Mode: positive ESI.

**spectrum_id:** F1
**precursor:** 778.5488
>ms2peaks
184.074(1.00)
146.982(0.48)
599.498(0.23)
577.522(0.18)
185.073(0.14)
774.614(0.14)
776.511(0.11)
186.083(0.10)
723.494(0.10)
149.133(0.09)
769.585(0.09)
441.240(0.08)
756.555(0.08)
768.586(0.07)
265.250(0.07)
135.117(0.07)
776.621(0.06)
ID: Formula: undetermined. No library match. Observed at 12.1 min.

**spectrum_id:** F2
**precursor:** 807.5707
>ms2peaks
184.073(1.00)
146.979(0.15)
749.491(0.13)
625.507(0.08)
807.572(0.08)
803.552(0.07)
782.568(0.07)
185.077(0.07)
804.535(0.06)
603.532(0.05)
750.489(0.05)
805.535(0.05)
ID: Likely the lipid PC 38:6 (C46H80NO8P, [M+H]+). The selected precursor is its M+1 isotope peak. Observed at 12.6 min.

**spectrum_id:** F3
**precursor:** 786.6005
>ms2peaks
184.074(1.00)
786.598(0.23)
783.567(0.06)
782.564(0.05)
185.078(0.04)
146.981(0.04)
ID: The ion is C44H85NO8P+. A better scan would help confirm this. Observed at 14.2 min.

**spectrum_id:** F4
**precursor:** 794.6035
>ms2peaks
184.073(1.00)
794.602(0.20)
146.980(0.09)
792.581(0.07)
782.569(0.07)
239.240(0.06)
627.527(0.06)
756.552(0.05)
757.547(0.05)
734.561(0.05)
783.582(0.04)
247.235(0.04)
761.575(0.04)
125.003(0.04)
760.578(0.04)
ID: Ion C46H85NO7P+, likely [M+H]+ of C46H84NO7P; structure open. A better scan would help confirm this. Observed at 12.0 min.

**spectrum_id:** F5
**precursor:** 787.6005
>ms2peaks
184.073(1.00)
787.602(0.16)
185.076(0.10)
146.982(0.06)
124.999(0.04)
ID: Ion formula probably C44H85NO8P+. The selected precursor is its M+1 isotope peak. Observed at 13.0 min.

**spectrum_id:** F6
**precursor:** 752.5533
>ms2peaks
184.074(1.00)
146.981(0.22)
750.518(0.11)
748.608(0.08)
551.503(0.08) C35H67O4+
185.075(0.06)
98.985(0.05) H4O4P+
441.236(0.05) C23H38O6P+
ID: Ion formula probably C43H79NO7P+. A better scan would help confirm this. Observed at 12.2 min.

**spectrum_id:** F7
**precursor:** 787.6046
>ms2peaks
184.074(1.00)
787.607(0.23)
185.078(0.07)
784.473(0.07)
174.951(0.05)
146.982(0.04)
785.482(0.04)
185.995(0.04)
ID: The ion is C44H85NO8P+. The selected precursor is its M+1 isotope peak. Observed at 13.6 min.

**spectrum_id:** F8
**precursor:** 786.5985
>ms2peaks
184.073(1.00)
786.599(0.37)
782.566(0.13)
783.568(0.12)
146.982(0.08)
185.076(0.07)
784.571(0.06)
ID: Ion formula probably C44H85NO8P+. A better scan would help confirm this. Observed at 12.9 min.

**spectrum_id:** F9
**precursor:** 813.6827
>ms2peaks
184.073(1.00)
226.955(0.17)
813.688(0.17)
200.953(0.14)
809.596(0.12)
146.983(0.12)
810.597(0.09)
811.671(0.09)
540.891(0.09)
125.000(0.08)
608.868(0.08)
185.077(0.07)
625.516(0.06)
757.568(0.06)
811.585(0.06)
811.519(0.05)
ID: Ion C47H94N2O6P+, likely [M+H]+ of C47H93N2O6P; structure open. Class: Sphingolipids. Observed at 14.1 min.

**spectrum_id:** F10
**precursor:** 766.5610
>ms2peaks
184.073(1.00)
185.075(0.28)
762.587(0.23)
763.592(0.19)
186.079(0.12)
146.981(0.10)
756.540(0.09)
764.587(0.08)
311.264(0.07)
125.000(0.07)
766.551(0.07) C40H81NO10P+ precursor
339.287(0.06) C21H39O3+
629.543(0.05)
337.273(0.04) C21H37O3+
709.514(0.04)
312.256(0.04)
ID: Ion C40H81NO10P+, likely [M+H]+ of C40H80NO10P; structure open. A better scan would help confirm this. Observed at 12.1 min.

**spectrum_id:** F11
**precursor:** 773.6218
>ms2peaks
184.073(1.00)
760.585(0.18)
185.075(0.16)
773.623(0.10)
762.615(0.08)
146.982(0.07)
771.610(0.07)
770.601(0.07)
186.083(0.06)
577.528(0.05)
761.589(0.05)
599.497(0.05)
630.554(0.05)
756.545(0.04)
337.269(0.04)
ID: Ion formula probably C43H86N2O7P+. A better scan would help confirm this. Observed at 12.2 min.

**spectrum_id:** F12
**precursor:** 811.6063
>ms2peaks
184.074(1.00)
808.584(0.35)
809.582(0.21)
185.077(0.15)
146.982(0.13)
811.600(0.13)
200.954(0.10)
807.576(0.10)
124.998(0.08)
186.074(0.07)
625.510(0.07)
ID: Tentatively the lipid PC 38:4 (C46H84NO8P, [M+H]+). The selected precursor is its M+1 isotope peak. Observed at 12.8 min.

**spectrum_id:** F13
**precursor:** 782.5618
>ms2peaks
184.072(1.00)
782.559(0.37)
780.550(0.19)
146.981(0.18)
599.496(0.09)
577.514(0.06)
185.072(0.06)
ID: Ion formula probably C44H81NO8P+. Observed at 13.0 min.

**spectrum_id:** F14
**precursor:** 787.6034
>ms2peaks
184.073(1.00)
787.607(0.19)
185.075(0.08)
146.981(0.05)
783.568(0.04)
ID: The ion is C44H85NO8P+. The selected precursor is its M+1 isotope peak. Observed at 12.5 min.

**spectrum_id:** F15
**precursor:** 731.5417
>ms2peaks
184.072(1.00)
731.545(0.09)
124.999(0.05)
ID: Likely the lipid PC 32:2 (C40H76NO8P, [M+H]+). The selected precursor is its M+1 isotope peak. Observed at 14.3 min.

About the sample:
Sample origin: Homo sapiens
Instrument: maXis
Study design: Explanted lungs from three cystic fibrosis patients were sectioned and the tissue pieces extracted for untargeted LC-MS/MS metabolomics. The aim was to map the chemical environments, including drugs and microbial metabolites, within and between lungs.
Extract: ethyl acetate:methanol:water 2:2:1
Clinical group: cystic fibrosis
Material: lung tissue
Data set: Cystic Fibrosis Human lung tissue
Accession: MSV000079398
